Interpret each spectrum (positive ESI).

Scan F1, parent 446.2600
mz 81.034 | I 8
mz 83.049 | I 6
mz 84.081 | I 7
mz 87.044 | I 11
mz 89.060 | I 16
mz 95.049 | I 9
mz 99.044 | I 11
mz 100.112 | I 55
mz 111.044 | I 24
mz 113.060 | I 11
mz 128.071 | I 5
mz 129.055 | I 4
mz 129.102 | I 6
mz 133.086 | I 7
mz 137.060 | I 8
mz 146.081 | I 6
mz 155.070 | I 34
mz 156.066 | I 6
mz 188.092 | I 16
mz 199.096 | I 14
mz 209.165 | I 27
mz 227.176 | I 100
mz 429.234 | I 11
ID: Composition C18H40NO11+; not identified further. Class: Organooxygen compounds. A better scan would help confirm this. Confidence 0.96. RT = 2.8 min.
Fragment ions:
81.034 C5H5O+
83.049 C5H7O+
87.044 C4H7O2+
89.060 C4H9O2+
95.049 C6H7O+
99.044 C5H7O2+
111.044 C6H7O2+
113.060 C6H9O2+
129.055 C6H9O3+
133.086 C6H13O3+
137.060 C8H9O2+
155.070 C8H11O3+
156.066 C7H10NO3+
188.092 C8H14NO4+
199.096 C10H15O4+
429.234 C18H37O11+ (NH3 lost)

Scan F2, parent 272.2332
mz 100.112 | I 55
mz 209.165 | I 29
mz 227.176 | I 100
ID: Precursor loses C2H7N to 227.176. Tentative formulas, best first: C14H30N3O2+ 0.86. If right, neutral C14H29N3O2, [M+H]+. If C14H30N3O2+: peaks explained: 227.176 C12H23N2O2+, 209.165 C12H21N2O+, 100.112 C6H14N+. RT = 2.9 min

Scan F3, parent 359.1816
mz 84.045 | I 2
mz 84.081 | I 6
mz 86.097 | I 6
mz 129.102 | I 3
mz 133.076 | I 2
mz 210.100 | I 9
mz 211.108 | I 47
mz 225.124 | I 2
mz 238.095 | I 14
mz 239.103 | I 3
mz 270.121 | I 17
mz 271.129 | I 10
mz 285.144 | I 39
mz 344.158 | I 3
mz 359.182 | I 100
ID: Ion C16H27N2O7+, likely [M+H]+ of C16H26N2O7; structure open. Class: Carboxylic acids and derivatives. Confidence 0.76. RT = 2.9 min.
Fragment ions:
84.045 C4H6NO+
84.081 C5H10N+
86.097 C5H12N+
129.102 C6H13N2O+
133.076 C8H9N2+
210.100 C10H14N2O3+•
211.108 C10H15N2O3+ (C6H12O4 lost)
225.124 C11H17N2O3+ (C5H10O4 lost)
238.095 C11H14N2O4+•
239.103 C11H15N2O4+ (C5H12O3 lost)
270.121 C12H18N2O5+•
271.129 C12H19N2O5+ (C4H8O2 lost)
285.144 C13H21N2O5+ (C3H6O2 lost)
359.182 precursor

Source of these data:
Source given for the study: environmental samples
MS platform: Q Exactive
Run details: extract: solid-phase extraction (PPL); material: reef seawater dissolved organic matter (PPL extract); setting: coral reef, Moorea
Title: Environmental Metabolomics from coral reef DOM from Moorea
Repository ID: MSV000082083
